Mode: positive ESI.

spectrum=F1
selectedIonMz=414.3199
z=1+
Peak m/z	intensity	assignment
81.0702	15	C6H9+
83.0857	13	C6H11+
85.0649	11	C5H9O+
85.1013	23	C6H13+
87.0442	15	C4H7O2+
89.0597	38
93.0699	11	C7H9+
95.0856	32	C7H11+
97.0648	23	C6H9O+
99.0444	20	C5H7O2+
101.0600	10	C5H9O2+
107.0857	15	C8H11+
109.0649	11	C7H9O+
109.1013	53	C8H13+
113.0597	25	C6H9O2+
121.0648	50	C8H9O+
121.1013	22	C9H13+
123.0807	40
123.1169	27	C9H15+
133.0858	27
137.0963	11	C9H13O+
149.1325	9	C11H17+
151.1481	21	C11H19+
165.0910	40	C10H13O2+
209.1174	19	C12H17O3+
271.1541	100	C14H23O5+
361.3089	12
379.3221	26
Call: Ion C23H44NO5+, likely [M+NH4]+ of C23H40O5; structure open. This scan alone may not settle the call. Retention time: 6.1 min.

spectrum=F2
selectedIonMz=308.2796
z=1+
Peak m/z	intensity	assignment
85.1013	25	C6H13+
89.0598	100
97.0651	4	C6H9O+
107.0703	6	C4H11O3+
133.0860	32
151.0966	74	C6H15O4+
229.2164	3
291.2531	30	C16H35O4+
Call: Tentatively 2-[2-(2-decoxyethoxy)ethoxy]ethanol, CCCCCCCCCCOCCOCCOCCO or a related isomer (C16H34O4, [M+NH4]+). Retention time: 6.0 min.
Candidates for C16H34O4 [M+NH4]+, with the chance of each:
  2-[2-(2-decoxyethoxy)ethoxy]ethanol, CCCCCCCCCCOCCOCCOCCO, p=0.56
  2-[2-[2-(8-methylnonoxy)ethoxy]ethoxy]ethanol, CC(C)CCCCCCCOCCOCCOCCO, p=0.11
  not listed, p=0.33

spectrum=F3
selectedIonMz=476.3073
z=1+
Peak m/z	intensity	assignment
81.0700	8	C6H9+
83.0858	7	C6H11+
87.0441	10	C4H7O2+
89.0598	100	C4H9O2+ (piece *CCOCCO)
95.0856	21	C7H11+
97.0649	43	C6H9O+
99.0441	31	C5H7O2+
99.0804	13	C6H11O+
101.0598	18	C5H9O2+
107.0856	8	C8H11+
109.0652	13	C7H9O+
109.1012	15	C8H13+
111.0805	18	C7H11O+
113.0598	21	C6H9O2+
115.0755	7	C6H11O2+
121.1012	10	C9H13+
123.0804	37
123.1171	7	C9H15+
131.0703	7	C6H11O3+
133.0859	75	C6H13O3+ (piece *CCOCCOCCO)
137.0959	11	C9H13O+
139.0755	10	C8H11O2+
139.1122	7	C9H15O+
141.0907	7	C8H13O2+
153.0911	8	C9H13O2+
177.1121	17	C8H17O4+ (piece *CCOCCOCCOCCO)
221.1376	6	C10H21O5+ (piece *CCOCCOCCOCCOCCO)
459.2815	19	C20H43O11+
Call: Likely decaethylene glycol, OCCOCCOCCOCCOCCOCCOCCOCCOCCOCCO (C20H42O11, [M+NH4]+). Retention time: 6.1 min.
Candidates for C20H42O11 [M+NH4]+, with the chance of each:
  decaethylene glycol, OCCOCCOCCOCCOCCOCCOCCOCCOCCOCCO, p=0.85
  not listed, p=0.15

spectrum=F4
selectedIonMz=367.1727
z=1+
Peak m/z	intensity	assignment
95.0855	14	C7H11+
97.0648	13	C6H9O+
99.0440	9	C5H7O2+
109.0650	9	C7H9O+
109.1012	17	C8H13+
113.0595	12	C6H9O2+
121.0625	20	C6H10NaO+
121.1010	15	C9H13+
123.0417	100
123.0805	27
125.0209	14	C4H6NaO3+
137.0573	76
137.0964	14	C9H13O+
162.9978	10
165.0519	9	C7H10NaO3+
177.0889	9	C9H14NaO2+
179.0685	48	C8H12NaO3+
193.0832	23	C9H14NaO3+
195.0991	17	C9H16NaO3+
209.0795	13	C9H14NaO4+
235.1301	10	C12H20NaO3+
237.1101	90	C11H18NaO4+
249.1100	13	C12H18NaO4+
279.1190	9
293.1368	18	C14H22NaO5+
309.1307	16	C14H22NaO6+
309.1676	19	C15H26NaO5+
367.1726	94	precursor
Call: Ion C17H28NaO7+, likely [M+Na]+ of C17H28O7; structure open. Retention time: 6.0 min.

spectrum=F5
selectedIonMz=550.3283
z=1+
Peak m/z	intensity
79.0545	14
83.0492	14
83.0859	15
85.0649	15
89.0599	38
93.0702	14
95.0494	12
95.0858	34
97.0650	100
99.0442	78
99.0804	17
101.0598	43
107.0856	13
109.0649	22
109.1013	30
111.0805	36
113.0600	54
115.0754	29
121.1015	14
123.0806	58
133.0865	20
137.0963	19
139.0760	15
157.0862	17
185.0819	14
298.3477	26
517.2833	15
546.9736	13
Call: Low-mass fragments fit 157.0862 C8H13O3+, 139.0760 C8H11O2+, 137.0963 C9H13O+, 133.0865 C6H13O3+, 121.1015 C9H13+, 115.0754 C6H11O2+, 113.0600 C6H9O2+, 111.0805 C7H11O+, 109.1013 C8H13+, 109.0649 C7H9O+, 107.0856 C8H11+, 101.0598 C5H9O2+, 99.0804 C6H11O+, 99.0442 C5H7O2+, 97.0650 C6H9O+, 95.0858 C7H11+, 95.0494 C6H7O+, 93.0702 C7H9+, 89.0599 C4H9O2+, 85.0649 C5H9O+, 83.0859 C6H11+, 83.0492 C5H7O+, 79.0545 C6H7+. Retention time: 5.9 min.

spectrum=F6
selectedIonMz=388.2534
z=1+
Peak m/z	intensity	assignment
81.0701	5	C6H9+
83.0857	8	C6H11+
87.0442	7	C4H7O2+
89.0598	100	C4H9O2+
95.0854	13	C7H11+
97.0648	17	C6H9O+
99.0441	8	C5H7O2+
99.0806	8	C6H11O+
101.0598	9	C5H9O2+
107.0855	7	C8H11+
109.0649	7	C7H9O+
109.1012	16	C8H13+
111.0442	6	C6H7O2+
111.0804	10	C7H11O+
113.0598	13	C6H9O2+
115.0753	6	C6H11O2+
121.1014	11	C9H13+
123.0804	14
123.1166	12	C9H15+
125.0963	7	C8H13O+
127.0755	6	C7H11O2+
133.0860	73	C6H13O3+
137.0964	6	C9H13O+
153.0913	5	C9H13O2+
169.0859	10	C9H13O3+
177.1123	24	C8H17O4+
283.1741	5
371.2288	31	C16H35O9+
Call: Tentatively Octaethylene glycol, OCCOCCOCCOCCOCCOCCOCCOCCO (C16H34O9, [M+NH4]+). Retention time: 6.0 min.
Candidates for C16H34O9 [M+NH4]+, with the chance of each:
  Octaethylene glycol, OCCOCCOCCOCCOCCOCCOCCOCCO, p=0.54
  not listed, p=0.46

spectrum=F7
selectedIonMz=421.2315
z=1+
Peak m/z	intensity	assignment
95.0858	3	C7H11+
97.0652	7	C6H9O+
99.0442	7	C5H7O2+
101.0600	3	C5H9O2+
107.0858	3	C8H11+
109.0652	3	C7H9O+
109.1014	3	C8H13+
113.0597	3	C6H9O2+
115.0754	3	C6H11O2+
123.0419	5
123.0806	4
123.1170	2	C9H15+
137.0579	2
137.0964	2	C9H13O+
146.9817	22	C2H5NaO4P+
165.0902	3	C10H13O2+
181.0847	2
203.0452	5	C6H13NaO4P+
221.0554	8	C6H15NaO5P+
237.1100	2
263.1993	4
321.1439	23	C12H27NaO6P+
321.2411	2
333.2418	2
347.2553	3
361.2716	8
363.1760	2
421.2333	100	precursor
Call: Tentatively Tri(butoxyethyl)phosphate, CCCCOCCOP(=O)(OCCOCCCC)OCCOCCCC (C18H39O7P, [M+Na]+). Retention time: 6.0 min.
Candidates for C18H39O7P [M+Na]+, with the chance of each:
  Tri(butoxyethyl)phosphate, CCCCOCCOP(=O)(OCCOCCCC)OCCOCCCC, p=0.62
  not listed, p=0.38

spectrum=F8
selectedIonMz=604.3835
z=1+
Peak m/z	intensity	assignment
87.0442	35	C4H7O2+
121.0649	17	C8H9O+
123.0808	3
163.0754	12	C10H11O2+
177.1275	100	C12H17O+ (piece *Cc1cc(C)c(O)c(C(C)(C)C)c1)
207.1017	56	C12H15O3+
219.1383	8	C14H19O2+ (piece *C(=O)CCc1cc(C)c(O)c(C(C)(C)C)c1)
263.1644	58	C16H23O3+ (piece *CCOC(=O)CCc1cc(C)c(O)c(C(C)(C)C)c1)
Call: Likely Cc1cc(CCC(=O)OCCOCCOCCOC(=O)CCc2cc(C)c(O)c(C(C)(C)C)c2)cc(C(C)(C)C)c1O (C34H50O8, [M+NH4]+). Likely class: Benzene and substituted derivatives. Retention time: 6.0 min.
Candidates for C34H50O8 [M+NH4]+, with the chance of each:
  Cc1cc(CCC(=O)OCCOCCOCCOC(=O)CCc2cc(C)c(O)c(C(C)(C)C)c2)cc(C(C)(C)C)c1O, p=0.84
  not listed, p=0.16

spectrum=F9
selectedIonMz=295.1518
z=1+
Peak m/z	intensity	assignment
90.9766	8
95.0857	5	C7H11+
97.0649	6	C6H9O+
99.0443	6	C5H7O2+
107.0855	4
109.1013	7	C8H13+
119.0854	5	C9H11+
121.1007	7	C9H13+
123.0417	29
123.0804	19
123.1167	4
137.0575	6
137.0964	7	C9H13O+
149.1324	5	C11H17+
158.9641	5
159.1168	6	C12H15+
177.0882	3
179.0679	41	C8H12NaO3+
179.1051	3
181.0836	4
195.0993	45	C9H16NaO3+
207.0997	6	C10H16NaO3+
237.1099	100	C11H18NaO4+
277.2162	4
295.1518	95	precursor
Call: Ion formula probably C14H24NaO5+. Retention time: 6.1 min.

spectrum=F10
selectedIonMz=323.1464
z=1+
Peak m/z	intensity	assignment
95.0857	4	C7H11+
97.0649	3	C6H9O+
99.0441	3	C5H7O2+
99.0804	2	C6H11O+
109.0651	2	C7H9O+
109.1012	3	C8H13+
111.0805	4	C7H11O+
121.1014	3	C9H13+
123.0414	5
123.0805	7
123.1169	4	C9H15+
135.1164	2	C10H15+
137.0961	3	C9H13O+
151.0973	2	C6H15O4+
177.0885	5	C9H14NaO2+
191.0678	2	C9H12NaO3+
193.0838	6	C9H14NaO3+
209.0790	5	C9H14NaO4+
219.0996	3	C11H16NaO3+
223.0956	2	C12H15O4+
235.1310	13	C12H20NaO3+
237.1110	3
249.1100	2	C12H18NaO4+
263.1266	2
265.1050	31	C12H18NaO5+
277.1432	3
305.1382	2
323.1471	100	precursor
Call: Ion C15H24NaO6+, likely [M+Na]+ of C15H24O6; structure open. Retention time: 6.0 min.

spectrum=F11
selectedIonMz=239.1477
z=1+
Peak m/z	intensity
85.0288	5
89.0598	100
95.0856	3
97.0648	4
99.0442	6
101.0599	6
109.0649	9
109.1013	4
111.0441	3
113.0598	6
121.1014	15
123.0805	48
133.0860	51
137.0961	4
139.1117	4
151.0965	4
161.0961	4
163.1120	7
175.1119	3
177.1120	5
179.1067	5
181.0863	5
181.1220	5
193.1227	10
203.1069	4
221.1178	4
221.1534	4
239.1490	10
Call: Low-mass fragments fit 163.1120 C11H15O+, 133.0860 C6H13O3+, 121.1014 C9H13+, 109.0649 C7H9O+, 89.0598 C4H9O2+. Retention time: 6.1 min.

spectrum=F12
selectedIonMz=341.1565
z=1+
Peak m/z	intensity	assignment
95.0857	8	C7H11+
97.0648	21	C6H9O+
99.0441	9	C5H7O2+
107.0855	7	C8H11+
109.1011	9	C8H13+
111.0803	5	C7H11O+
113.0594	9	C6H9O2+
115.0748	7	C6H11O2+
119.0858	5	C9H11+
121.1012	10	C9H13+
123.0417	34
123.0804	15
123.1167	9	C9H15+
137.0575	20
137.0961	9	C9H13O+
169.0859	6	C9H13O3+
179.0684	8	C8H12NaO3+
179.1066	5	C11H15O2+
181.0837	10	C8H14NaO3+
183.0629	12	C7H12NaO4+
193.0835	21	C9H14NaO3+
197.0783	8	C8H14NaO4+
209.0785	23	C9H14NaO4+
211.0939	12	C9H16NaO4+
235.1304	5	C12H20NaO3+
237.1105	18	C11H18NaO4+
267.1203	9	C12H20NaO5+
341.1573	100	precursor
Call: Ion C15H26NaO7+, likely [M+Na]+ of C15H26O7; structure open. Retention time: 6.0 min.

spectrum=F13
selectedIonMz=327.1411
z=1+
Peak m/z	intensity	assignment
81.0700	15	C6H9+
83.0854	15	C6H11+
89.0596	37	C4H9O2+
95.0159	18
95.0857	34	C7H11+
97.0649	20	C6H9O+
107.0856	19	C8H11+
109.0650	15	C7H9O+
109.1009	34	C8H13+
111.0805	19	C7H11O+
113.0599	20	C6H9O2+
115.0753	18	C6H11O2+
121.0625	18	C6H10NaO+
121.1012	23	C9H13+
123.0417	100
123.0805	35
123.1168	18	C9H15+
125.0212	34	C4H6NaO3+
137.0576	94
139.0736	23	C6H12NaO2+
155.0683	15	C6H12NaO3+
181.0836	18	C8H14NaO3+
191.0291	28
195.0990	18	C9H16NaO3+
197.0783	99	C8H14NaO4+
237.1092	18	C11H18NaO4+
253.1058	41	C11H18NaO5+
327.1415	84	precursor
Call: Ion formula probably C14H24NaO7+. This scan alone may not settle the call. Retention time: 5.9 min.

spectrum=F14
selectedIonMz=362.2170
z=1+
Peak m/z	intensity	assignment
79.0545	11	C6H7+
81.0702	17	C6H9+
85.0649	26	C5H9O+
93.0701	19	C7H9+
95.0492	17	C6H7O+
95.0856	28	C7H11+
97.0649	100	C6H9O+
99.0442	95	C5H7O2+
99.0805	16	C6H11O+
101.0598	58	C5H9O2+
107.0857	15	C8H11+
109.0650	31	C7H9O+
109.1012	18	C8H13+
111.0806	56	C7H11O+
113.0598	94	C6H9O2+
115.0758	23	C6H11O2+
121.1013	12	C9H13+
123.0805	46
125.0959	14	C8H13O+
127.0755	10	C7H11O2+
129.0182	10	C5H5O4+
131.0704	11	C6H11O3+
137.0961	21	C9H13O+
139.0754	11	C8H11O2+
141.0912	15	C8H13O2+
153.0910	13	C9H13O2+
157.0857	16	C8H13O3+
169.0861	16	C9H13O3+
Call: Ion C17H32NO7+, likely [M+NH4]+ of C17H28O7; structure open. Retention time: 6.0 min.

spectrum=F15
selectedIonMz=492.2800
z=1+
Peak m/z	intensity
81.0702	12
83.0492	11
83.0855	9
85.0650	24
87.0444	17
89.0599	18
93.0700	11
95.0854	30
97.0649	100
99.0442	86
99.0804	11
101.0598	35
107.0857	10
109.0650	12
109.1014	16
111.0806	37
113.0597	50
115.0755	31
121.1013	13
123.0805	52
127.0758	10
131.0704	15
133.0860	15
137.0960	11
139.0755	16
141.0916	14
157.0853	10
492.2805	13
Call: Tentative formulas, best first: C23H42NO10+ 0.81. Top candidate: [M+NH4]+ of C23H38O10. Assuming C23H42NO10+: fragment formulas: 157.0853 C8H13O3+, 141.0916 C8H13O2+, 139.0755 C8H11O2+, 137.0960 C9H13O+, 133.0860 C6H13O3+, 131.0704 C6H11O3+, 127.0758 C7H11O2+, 121.1013 C9H13+, 115.0755 C6H11O2+, 113.0597 C6H9O2+, 111.0806 C7H11O+, 109.1014 C8H13+, 109.0650 C7H9O+, 107.0857 C8H11+, 101.0598 C5H9O2+, 99.0804 C6H11O+, 99.0442 C5H7O2+, 97.0649 C6H9O+, 95.0854 C7H11+, 93.0700 C7H9+, 89.0599 C4H9O2+, 87.0444 C4H7O2+, 85.0650 C5H9O+, 83.0855 C6H11+, 83.0492 C5H7O+, 81.0702 C6H9+. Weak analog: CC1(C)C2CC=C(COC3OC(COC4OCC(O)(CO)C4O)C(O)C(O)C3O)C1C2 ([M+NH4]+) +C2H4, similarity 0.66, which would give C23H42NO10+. Retention time: 5.9 min.

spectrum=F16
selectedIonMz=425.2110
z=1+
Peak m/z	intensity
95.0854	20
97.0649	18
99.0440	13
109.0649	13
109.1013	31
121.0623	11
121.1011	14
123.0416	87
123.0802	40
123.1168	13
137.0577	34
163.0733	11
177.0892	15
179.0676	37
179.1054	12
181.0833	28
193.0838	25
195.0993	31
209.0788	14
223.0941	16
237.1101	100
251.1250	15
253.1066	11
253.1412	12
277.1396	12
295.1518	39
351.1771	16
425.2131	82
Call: Low-mass fragments fit 123.1168 C9H15+, 121.1011 C9H13+, 109.1013 C8H13+, 109.0649 C7H9O+, 99.0440 C5H7O2+, 97.0649 C6H9O+, 95.0854 C7H11+. Retention time: 6.0 min.

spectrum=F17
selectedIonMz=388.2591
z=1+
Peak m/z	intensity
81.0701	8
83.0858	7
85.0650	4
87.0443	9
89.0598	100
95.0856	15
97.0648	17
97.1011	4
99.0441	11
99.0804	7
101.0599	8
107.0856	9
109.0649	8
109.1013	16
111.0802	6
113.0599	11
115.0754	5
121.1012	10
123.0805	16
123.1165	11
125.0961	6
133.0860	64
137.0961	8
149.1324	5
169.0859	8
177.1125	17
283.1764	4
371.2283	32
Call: Low-mass fragments fit 137.0961 C9H13O+, 133.0860 C6H13O3+, 125.0961 C8H13O+, 123.1165 C9H15+, 121.1012 C9H13+, 115.0754 C6H11O2+, 113.0599 C6H9O2+, 111.0802 C7H11O+, 109.1013 C8H13+, 109.0649 C7H9O+, 107.0856 C8H11+, 101.0599 C5H9O2+, 99.0804 C6H11O+, 99.0441 C5H7O2+, 97.0648 C6H9O+, 95.0856 C7H11+, 89.0598 C4H9O2+, 87.0443 C4H7O2+, 83.0858 C6H11+, 81.0701 C6H9+. Retention time: 6.0 min.

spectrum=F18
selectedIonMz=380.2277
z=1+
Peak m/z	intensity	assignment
79.0544	8	C6H7+
85.0286	7	C4H5O2+
85.0649	18	C5H9O+
85.1014	17	C6H13+
89.0598	86	C4H9O2+
93.0699	10	C7H9+
95.0493	15	C6H7O+
95.0855	15	C7H11+
97.0649	61	C6H9O+
99.0441	68	C5H7O2+
99.0804	19	C6H11O+
101.0597	35	C5H9O2+
107.0702	8	C4H11O3+
109.0650	10	C7H9O+
109.1012	8	C8H13+
111.0802	23	C7H11O+
113.0598	45	C6H9O2+
115.0753	16	C6H11O2+
121.1012	8	C9H13+
123.0805	28
125.0599	8	C7H9O2+
131.0704	9	C6H11O3+
133.0859	53	C6H13O3+
149.0239	11	C8H5O3+
157.0860	11	C8H13O3+
177.1132	9	C8H17O4+
195.1227	100	C8H19O5+
363.3109	18
Call: Ion C17H34NO8+, likely [M+NH4]+ of C17H30O8; structure open. Retention time: 6.1 min.

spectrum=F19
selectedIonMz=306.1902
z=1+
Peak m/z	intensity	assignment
81.0700	9	C6H9+
85.0650	12	C5H9O+
93.0698	26	C7H9+
95.0492	13	C6H7O+
95.0857	17	C7H11+
97.0649	90	C6H9O+
99.0441	93	C5H7O2+
99.0806	9	C6H11O+
101.0597	78	C5H9O2+
107.0857	13	C8H11+
109.0649	13	C7H9O+
109.1010	11	C8H13+
111.0805	89	C7H11O+
113.0597	100	C6H9O2+
115.0753	18	C6H11O2+
121.1011	11	C9H13+
123.0804	40
125.0959	14	C8H13O+
131.0703	17	C6H11O3+
135.0808	9	C9H11O+
137.0965	10	C9H13O+
139.0756	10	C8H11O2+
153.0910	20	C9H13O2+
157.0857	15	C8H13O3+
169.0859	10
179.1063	18	C11H15O2+
265.1037	9
271.1535	9	C14H23O5+
Call: Ion C14H28NO6+, likely [M+NH4]+ of C14H24O6; structure open. Retention time: 6.1 min.

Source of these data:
Instrument: Q Exactive
Sample: run type: blank
Dataset: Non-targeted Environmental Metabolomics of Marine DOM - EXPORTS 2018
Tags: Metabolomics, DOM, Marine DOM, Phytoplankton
